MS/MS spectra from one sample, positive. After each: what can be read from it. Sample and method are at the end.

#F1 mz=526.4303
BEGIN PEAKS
#1 526.4307:999 [C27H60NO8+ (precursor)]
#2 327.2016:469 [C14H31O8+]
#3 509.1844:273
#4 195.1223:221 [C8H19O5+]
#5 377.3268:162 [C21H45O5+]
#6 133.0855:154
#7 509.4065:98 [C27H57O8+ (loss of NH3)]
#8 394.3516:78
#9 177.1122:77
#10 453.1231:62
END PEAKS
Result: Likely formula C27H56O8 ([M+NH4]+, ion C27H60NO8+). Class: Organooxygen compounds. Elutes at 131 s.

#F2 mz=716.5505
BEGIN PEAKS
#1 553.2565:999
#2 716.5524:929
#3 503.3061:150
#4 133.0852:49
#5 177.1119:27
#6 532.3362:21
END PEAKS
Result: Likely formula C36H74O12 ([M+NH4]+, ion C36H78NO12+). Elutes at 132 s.

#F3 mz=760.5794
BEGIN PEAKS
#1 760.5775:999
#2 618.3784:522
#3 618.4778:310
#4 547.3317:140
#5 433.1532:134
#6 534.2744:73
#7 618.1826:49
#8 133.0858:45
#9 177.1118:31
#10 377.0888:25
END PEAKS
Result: Ion formula probably C38H82NO13+. Elutes at 129 s.

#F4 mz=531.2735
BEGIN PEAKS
#1 531.2740:999 [C33H39O6+ (precursor)]
#2 119.0859:600 [C9H11+]
#3 526.4311:442
#4 327.2013:173
#5 509.1845:148
#6 133.0651:127 [C9H9O+]
#7 397.1998:66 [C24H29O5+]
#8 411.1801:58 [C24H27O6+]
#9 509.4041:45
#10 307.1173:44 [C16H19O6+]
END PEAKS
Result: Ion formula probably C33H39O6+. Another ion of the same compound would help confirm this. Elutes at 131 s.

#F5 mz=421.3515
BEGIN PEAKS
#1 195.1223:999 [C8H19O5+]
#2 377.3250:367 [C21H45O5+ (loss of C2H4O)]
#3 394.3553:207
#4 133.0854:77
#5 177.1117:54
#6 151.0970:50 [C6H15O4+]
END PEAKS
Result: Likely formula C23H48O6 ([M+H]+, ion C23H49O6+). Elutes at 130 s.
Chance of each structure for C23H48O6 [M+H]+: 0.50 2-[2-[2-[2-(2-tridecoxyethoxy)ethoxy]ethoxy]ethoxy]ethanol, CCCCCCCCCCCCCOCCOCCOCCOCCOCCO; 0.06 CC(C)CCCCCCCCCCOCCOCCOCCOCCOCCO; 0.44 none of these

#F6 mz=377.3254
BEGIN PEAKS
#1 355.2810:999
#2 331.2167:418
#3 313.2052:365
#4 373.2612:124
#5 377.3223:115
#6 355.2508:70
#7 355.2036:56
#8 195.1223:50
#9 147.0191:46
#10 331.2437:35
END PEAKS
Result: Ion formula probably C21H45O5+. A better scan would help confirm this. Much of the strong signal is not assigned to this ion. Elutes at 133 s.

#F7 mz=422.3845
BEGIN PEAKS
#1 195.1222:999 [C8H19O5+]
#2 377.3275:554 [C21H45O5+ (loss of C2H7N)]
#3 394.3518:260
#4 422.3863:115 [C23H52NO5+ (precursor)]
#5 151.0965:38
#6 177.1108:26
#7 177.1174:20
END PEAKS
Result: [M+NH4]+ of C23H48O5; a weak lead is 2-[2-[2-(2-pentadecoxyethoxy)ethoxy]ethoxy]ethanol, CCCCCCCCCCCCCCCOCCOCCOCCOCCO or something close to it. A better scan would help confirm this. Elutes at 130 s.
Chance of each structure for C23H48O5 [M+NH4]+: 0.62 2-[2-[2-(2-pentadecoxyethoxy)ethoxy]ethoxy]ethanol, CCCCCCCCCCCCCCCOCCOCCOCCOCCO; 0.38 none of these

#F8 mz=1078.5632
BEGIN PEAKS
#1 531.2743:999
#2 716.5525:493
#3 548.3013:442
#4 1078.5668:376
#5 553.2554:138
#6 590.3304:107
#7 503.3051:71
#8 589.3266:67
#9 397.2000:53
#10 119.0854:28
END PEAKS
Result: Ion formula probably C66H80NO12+. Another ion of the same compound would help confirm this. Much of the strong signal is not assigned to this ion. Elutes at 132 s.

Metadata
Organism or sample type: Homo sapiens
Material: plasma
Dataset: Metabolomics Workbench ST000668 - GNPS - Diet manipulation on the lipidome
Repository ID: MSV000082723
